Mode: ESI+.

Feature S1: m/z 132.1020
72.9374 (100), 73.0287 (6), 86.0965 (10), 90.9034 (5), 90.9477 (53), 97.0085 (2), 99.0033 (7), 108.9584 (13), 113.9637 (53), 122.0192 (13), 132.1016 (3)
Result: Composition C6H14NO2+; not identified further. Some main peaks are unassigned, so the spectrum may be mixed. tR 11 s.

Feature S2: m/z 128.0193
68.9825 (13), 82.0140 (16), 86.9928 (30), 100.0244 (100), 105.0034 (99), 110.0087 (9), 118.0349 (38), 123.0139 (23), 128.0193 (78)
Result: Probably not a sample metabolite as such: magnesium adduct ion, MgC3H6NO3+. Estimated probability 0.73. tR 14 s.

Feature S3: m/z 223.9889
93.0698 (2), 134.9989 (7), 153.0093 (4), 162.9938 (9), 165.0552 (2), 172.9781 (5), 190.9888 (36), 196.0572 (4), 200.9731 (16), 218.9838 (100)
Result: Likely metal adduct ion. Estimated probability 0.58. tR 14 s.

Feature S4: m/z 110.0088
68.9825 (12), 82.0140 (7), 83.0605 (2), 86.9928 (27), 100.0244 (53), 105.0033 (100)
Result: Probably not a sample metabolite as such: magnesium adduct ion, MgC3H4NO2+. Estimated probability 0.96. tR 14 s.

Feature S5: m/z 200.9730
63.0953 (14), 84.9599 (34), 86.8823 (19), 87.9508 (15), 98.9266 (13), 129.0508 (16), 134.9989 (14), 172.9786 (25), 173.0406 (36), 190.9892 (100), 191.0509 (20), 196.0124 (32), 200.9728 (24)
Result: Probably not a sample metabolite as such: calcium adduct ion, CaC8H3NO3+. A better scan would help confirm this. Estimated probability 0.91. tR 14 s.

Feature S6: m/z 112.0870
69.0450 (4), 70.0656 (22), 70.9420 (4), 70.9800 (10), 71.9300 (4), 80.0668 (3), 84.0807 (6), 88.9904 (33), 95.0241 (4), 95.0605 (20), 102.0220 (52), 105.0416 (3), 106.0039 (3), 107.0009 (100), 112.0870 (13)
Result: Composition C5H10N3+; not identified further. Some main peaks are unassigned, so the spectrum may be mixed. tR 15 s.

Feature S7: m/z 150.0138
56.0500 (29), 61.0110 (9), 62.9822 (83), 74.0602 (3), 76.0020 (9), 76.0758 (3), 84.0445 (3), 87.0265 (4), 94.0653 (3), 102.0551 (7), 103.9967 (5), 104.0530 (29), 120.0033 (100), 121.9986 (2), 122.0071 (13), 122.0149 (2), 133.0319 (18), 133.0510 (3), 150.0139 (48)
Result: Mass differences fit CH2O to 120.0033. No formula scored well. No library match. tR 16 s.

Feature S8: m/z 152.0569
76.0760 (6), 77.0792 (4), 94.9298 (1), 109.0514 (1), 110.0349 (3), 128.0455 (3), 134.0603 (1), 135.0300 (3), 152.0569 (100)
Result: Composition C5H6N5O+; not identified further. A better scan would help confirm this. tR 17 s.

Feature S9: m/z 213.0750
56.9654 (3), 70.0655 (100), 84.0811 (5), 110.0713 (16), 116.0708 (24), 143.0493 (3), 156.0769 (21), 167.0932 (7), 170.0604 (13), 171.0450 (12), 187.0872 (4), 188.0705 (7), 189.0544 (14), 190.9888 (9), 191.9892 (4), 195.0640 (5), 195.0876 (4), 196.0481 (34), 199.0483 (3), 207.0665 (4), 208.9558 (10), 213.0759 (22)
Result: [M+K]+ of C6H14N4O2; best candidate, uncertain: Arginine, NC(N)=NCCCC(N)C(=O)O. Estimated probability 0.56. tR 20 s.
Candidates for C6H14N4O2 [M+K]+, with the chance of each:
  Arginine, NC(N)=NCCCC(N)C(=O)O, p=0.56
  other, p=0.44
Annotated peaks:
  70.0655: C4H8N+
  84.0811: C5H10N+
  110.0713: C5H8N3+
  116.0708: C5H10NO2+ (CH4KN3 lost)
  156.0769: C6H10N3O2+ (H4KN lost)
  195.0640: C6H12KN4O+ (H2O lost)
  196.0481: C6H11KN3O2+ (NH3 lost)
  213.0759: C6H14KN4O2+ precursor

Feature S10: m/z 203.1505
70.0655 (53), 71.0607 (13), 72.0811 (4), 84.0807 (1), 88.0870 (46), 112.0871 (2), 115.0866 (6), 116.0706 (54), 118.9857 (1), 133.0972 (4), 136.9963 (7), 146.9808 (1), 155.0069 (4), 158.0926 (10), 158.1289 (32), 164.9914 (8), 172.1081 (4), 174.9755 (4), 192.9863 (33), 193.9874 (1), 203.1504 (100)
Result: [M+H]+ of C8H18N4O2; best candidate, uncertain: Symmetric dimethylarginine, CN=C(NC)NCCCC(N)C(=O)O. Class: Carboxylic acids and derivatives. Estimated probability 0.52. tR 20 s.
Candidates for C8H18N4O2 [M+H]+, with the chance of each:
  Symmetric dimethylarginine, CN=C(NC)NCCCC(N)C(=O)O, p=0.52
  N,N-dimethylarginine, [H]N=C(NCCCC(N)C(=O)O)N(C)C, p=0.12
  other, p=0.36
Annotated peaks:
  70.0655: C4H8N+
  71.0607: C3H7N2+
  72.0811: C4H10N+
  88.0870: C3H10N3+
  115.0866: C5H11N2O+ (C3H8N2O lost)
  116.0706: C5H10NO2+ (C3H9N3 lost)
  133.0972: C5H13N2O2+ (C3H6N2 lost)
  158.0926: C6H12N3O2+ (C2H7N lost)
  158.1289: C7H16N3O+ (CH3NO lost)
  172.1081: C7H14N3O2+ (CH5N lost)
  203.1504: C8H19N4O2+ precursor

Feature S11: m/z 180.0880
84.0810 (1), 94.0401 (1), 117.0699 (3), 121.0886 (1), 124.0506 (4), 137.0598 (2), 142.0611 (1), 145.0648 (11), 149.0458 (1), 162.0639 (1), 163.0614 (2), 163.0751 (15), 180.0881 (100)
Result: Composition C7H10N5O+; not identified further. A better scan would help confirm this. tR 20 s.

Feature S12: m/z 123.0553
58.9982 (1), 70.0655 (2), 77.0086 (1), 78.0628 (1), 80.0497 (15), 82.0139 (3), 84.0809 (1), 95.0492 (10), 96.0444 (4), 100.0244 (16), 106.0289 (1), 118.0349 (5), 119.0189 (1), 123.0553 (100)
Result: [M+H]+ of C6H6N2O, probably Nicotinamide, NC(=O)c1cccnc1. tR 21 s.

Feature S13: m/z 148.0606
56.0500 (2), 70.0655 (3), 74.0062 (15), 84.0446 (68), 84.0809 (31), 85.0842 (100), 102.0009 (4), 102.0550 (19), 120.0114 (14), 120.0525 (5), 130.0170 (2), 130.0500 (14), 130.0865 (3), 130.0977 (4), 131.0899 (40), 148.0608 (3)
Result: Composition C5H10NO4+; not identified further. Some main peaks are unassigned, so the spectrum may be mixed. tR 21 s.

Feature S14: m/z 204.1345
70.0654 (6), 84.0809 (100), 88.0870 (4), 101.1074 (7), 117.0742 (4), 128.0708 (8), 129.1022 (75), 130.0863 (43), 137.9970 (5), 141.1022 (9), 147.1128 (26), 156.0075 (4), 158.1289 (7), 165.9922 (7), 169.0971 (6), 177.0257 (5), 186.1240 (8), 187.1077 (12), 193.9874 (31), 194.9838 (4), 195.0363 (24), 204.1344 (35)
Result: [M+H]+ of C8H17N3O3; probably GK dipeptide, NCCCCC(NC(=O)CN)C(=O)O or a near isomer. Class: Carboxylic acids and derivatives. Estimated probability 0.72. tR 22 s.
Candidates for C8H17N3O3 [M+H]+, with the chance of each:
  GK dipeptide, NCCCCC(NC(=O)CN)C(=O)O, p=0.72
  other, p=0.28
Annotated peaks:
  70.0654: C4H8N+
  84.0809: C5H10N+
  88.0870: C3H10N3+
  101.1074: C5H13N2+
  128.0708: C6H10NO2+ (C2H8N2O lost)
  129.1022: C6H13N2O+ (C2H5NO2 lost)
  130.0863: C6H12NO2+ (C2H6N2O lost)
  141.1022: C7H13N2O+ (CH5NO2 lost)
  147.1128: C6H15N2O2+ (C2H3NO lost)
  158.1289: C7H16N3O+ (CH2O2 lost)
  169.0971: C8H13N2O2+ (H2O + NH3 lost)
  186.1240: C8H16N3O2+ (H2O lost)
  187.1077: C8H15N2O3+ (NH3 lost)
  204.1344: C8H18N3O3+ precursor

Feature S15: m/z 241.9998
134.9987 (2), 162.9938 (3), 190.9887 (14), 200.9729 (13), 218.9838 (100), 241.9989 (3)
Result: Likely inorganic or metal-containing ion. Estimated probability 0.80. tR 22 s.

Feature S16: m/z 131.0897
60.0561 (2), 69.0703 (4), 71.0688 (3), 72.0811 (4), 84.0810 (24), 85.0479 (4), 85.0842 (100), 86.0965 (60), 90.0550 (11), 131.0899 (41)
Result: Composition C6H12NO2+; not identified further. What was isolated is the M+1 isotope of that ion. tR 23 s.

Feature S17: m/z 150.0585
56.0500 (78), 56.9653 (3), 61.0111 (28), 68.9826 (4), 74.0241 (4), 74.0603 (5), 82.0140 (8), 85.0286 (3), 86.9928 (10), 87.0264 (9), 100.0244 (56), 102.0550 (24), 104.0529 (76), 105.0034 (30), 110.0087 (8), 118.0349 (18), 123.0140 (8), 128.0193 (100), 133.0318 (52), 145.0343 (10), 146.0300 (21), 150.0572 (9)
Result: Composition C5H12NO2S+; not identified further. Class: Carboxylic acids and derivatives. Estimated probability 1.00. tR 23 s.
Annotated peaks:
  56.0500: C3H6N+ (C2H6O2S lost)
  61.0111: C2H5S+ (C3H7NO2 lost)
  74.0241: C2H4NO2+ (C3H8S lost)
  74.0603: C3H8NO+ (C2H4OS lost)
  87.0264: C4H7S+ (CH5NO2 lost)
  102.0550: C4H8NO2+ (CH4S lost)
  104.0529: C4H10NS+ (CH2O2 lost)
  133.0318: C5H9O2S+ (NH3 lost)
  150.0572: C5H12NO2S+ precursor

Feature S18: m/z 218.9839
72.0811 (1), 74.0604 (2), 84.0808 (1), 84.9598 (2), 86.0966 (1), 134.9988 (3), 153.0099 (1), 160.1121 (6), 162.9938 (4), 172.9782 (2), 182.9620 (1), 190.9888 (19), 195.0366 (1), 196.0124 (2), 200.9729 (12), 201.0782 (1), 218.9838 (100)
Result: Likely inorganic or metal-containing ion. A better scan would help confirm this. Estimated probability 0.78. tR 23 s.

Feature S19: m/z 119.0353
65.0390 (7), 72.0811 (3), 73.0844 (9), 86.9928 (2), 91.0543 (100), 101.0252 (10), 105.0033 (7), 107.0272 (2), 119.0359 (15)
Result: Tentative composition C5H3N4+. This ion alone may not settle the call. Some main peaks are unassigned, so the spectrum may be mixed. tR 25 s.

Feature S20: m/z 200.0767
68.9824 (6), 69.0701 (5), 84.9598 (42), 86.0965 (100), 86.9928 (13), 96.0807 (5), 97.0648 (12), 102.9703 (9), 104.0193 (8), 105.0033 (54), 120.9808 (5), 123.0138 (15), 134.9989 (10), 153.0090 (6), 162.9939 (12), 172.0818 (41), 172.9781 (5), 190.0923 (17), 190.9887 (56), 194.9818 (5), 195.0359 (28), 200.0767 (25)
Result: Mass differences fit CO to 172.0818. No formula scored well. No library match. tR 25 s.

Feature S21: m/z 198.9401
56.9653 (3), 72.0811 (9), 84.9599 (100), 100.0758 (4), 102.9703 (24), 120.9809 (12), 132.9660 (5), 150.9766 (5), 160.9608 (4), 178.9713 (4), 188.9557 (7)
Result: Likely inorganic or metal-containing ion. Estimated probability 0.80. tR 25 s.

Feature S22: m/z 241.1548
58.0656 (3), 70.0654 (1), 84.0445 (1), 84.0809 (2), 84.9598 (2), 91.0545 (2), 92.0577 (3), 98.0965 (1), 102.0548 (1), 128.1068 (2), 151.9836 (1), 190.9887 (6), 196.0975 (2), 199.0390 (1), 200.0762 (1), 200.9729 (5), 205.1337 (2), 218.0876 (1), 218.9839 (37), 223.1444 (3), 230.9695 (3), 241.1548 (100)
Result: Composition C12H21N2O3+; not identified further. A better scan would help confirm this. tR 25 s.

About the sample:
Source given for the study: environmental samples
MS platform: Q Exactive
Method: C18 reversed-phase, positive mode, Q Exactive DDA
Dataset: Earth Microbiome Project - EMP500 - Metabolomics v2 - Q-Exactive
